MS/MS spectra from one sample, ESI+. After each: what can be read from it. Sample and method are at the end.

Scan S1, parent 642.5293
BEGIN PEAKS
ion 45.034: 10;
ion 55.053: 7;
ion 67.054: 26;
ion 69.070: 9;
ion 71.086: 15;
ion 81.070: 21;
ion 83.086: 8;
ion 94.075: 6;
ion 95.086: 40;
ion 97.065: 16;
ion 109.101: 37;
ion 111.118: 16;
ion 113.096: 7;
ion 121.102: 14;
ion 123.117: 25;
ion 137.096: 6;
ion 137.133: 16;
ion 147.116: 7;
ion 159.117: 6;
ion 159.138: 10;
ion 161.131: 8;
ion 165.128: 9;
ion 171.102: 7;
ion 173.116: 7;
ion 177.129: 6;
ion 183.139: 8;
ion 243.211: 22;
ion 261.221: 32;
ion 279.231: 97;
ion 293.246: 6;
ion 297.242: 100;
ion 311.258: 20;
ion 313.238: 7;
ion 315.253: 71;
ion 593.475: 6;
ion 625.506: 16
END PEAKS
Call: Formula candidates: C37H72NO7+ 0.80. Under C37H72NO7+: fragment formulas: 315.253 C18H35O4+, 313.238 C18H33O4+, 311.258 C19H35O3+, 297.242 C18H33O3+, 279.231 C18H31O2+, 261.221 C18H29O+, 243.211 C18H27+, 171.102 C9H15O3+, 165.128 C11H17O+, 159.138 C9H19O2+, 159.117 C12H15+, 147.116 C11H15+, 137.133 C10H17+, 137.096 C9H13O+, 123.117 C9H15+, 121.102 C9H13+, 113.096 C7H13O+, 111.118 C8H15+, 109.101 C8H13+, 97.065 C6H9O+, 95.086 C7H11+, 83.086 C6H11+, 81.070 C6H9+, 71.086 C5H11+, 69.070 C5H9+, 67.054 C5H7+, 45.034 C2H5O+.

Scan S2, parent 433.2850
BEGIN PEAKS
ion 58.064: 1 "C3H8N+";
ion 123.055: 1 "C6H7N2O+";
ion 148.079: 1;
ion 160.099: 2;
ion 160.110: 1;
ion 161.085: 1;
ion 164.106: 1 "C10H14NO+";
ion 171.081: 1 "C12H11O+";
ion 178.123: 1 "C11H16NO+";
ion 188.096: 2;
ion 188.107: 8 "C12H14NO+";
ion 200.118: 1;
ion 201.114: 2;
ion 202.119: 2;
ion 203.117: 8 "C12H15N2O+";
ion 214.122: 3 "C14H16NO+";
ion 216.127: 5 "C13H16N2O+•";
ion 216.138: 24 "C14H18NO+";
ion 231.149: 12 "C14H19N2O+";
ion 240.142: 1;
ion 243.161: 1;
ion 317.168: 1;
ion 333.161: 2 "C21H21N2O2+";
ion 346.175: 1;
ion 347.174: 3;
ion 349.193: 3;
ion 361.191: 2 "C23H25N2O2+ loss of C5H12";
ion 375.208: 9;
ion 377.221: 8 "C24H29N2O2+ loss of C4H8";
ion 386.223: 1;
ion 389.219: 1;
ion 391.238: 1 "C25H31N2O2+ loss of C3H6";
ion 416.261: 2;
ion 418.256: 2;
ion 418.266: 2;
ion 433.285: 100 "precursor"
END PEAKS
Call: Likely CCOc1ccc2c(c1)C(C)=CC(C)(C)N2c1cc(OCC)cc2c1NC(C)(C)C=C2C (C28H36N2O2, [M+H]+). Likely class: Quinolines and derivatives. Confidence 0.77.
Structure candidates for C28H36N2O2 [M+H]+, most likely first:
  0.77 CCOc1ccc2c(c1)C(C)=CC(C)(C)N2c1cc(OCC)cc2c1NC(C)(C)C=C2C
  0.23 not listed

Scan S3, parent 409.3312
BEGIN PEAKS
ion 41.039: 12 "C3H5+";
ion 43.054: 52 "C3H7+";
ion 57.069: 61 "C4H9+";
ion 69.071: 15;
ion 71.048: 15;
ion 71.085: 100 "C5H11+";
ion 83.085: 31 "C6H11+";
ion 85.101: 39 "C6H13+";
ion 99.117: 29 "C7H15+";
ion 107.088: 11;
ion 123.043: 20 "C7H7O2+";
ion 149.062: 16;
ion 151.074: 30;
ion 151.077: 12;
ion 163.074: 11;
ion 163.078: 11;
ion 165.090: 23 "C10H13O2+";
ion 167.109: 10;
ion 177.091: 27 "C11H13O2+";
ion 191.106: 28 "C12H15O2+";
ion 196.128: 12;
ion 205.122: 14 "C13H17O2+";
ion 209.116: 16;
ion 209.120: 12;
ion 219.211: 10 "C16H27+";
ion 229.158: 10;
ion 251.164: 36 "C15H23O3+";
ion 261.183: 14;
ion 261.188: 14;
ion 265.182: 13;
ion 275.200: 28;
ion 279.197: 15;
ion 293.208: 20;
ion 307.228: 10;
ion 373.309: 21;
ion 409.336: 17 "precursor"
END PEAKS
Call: Tentative composition C25H45O4+. Confidence 0.57.
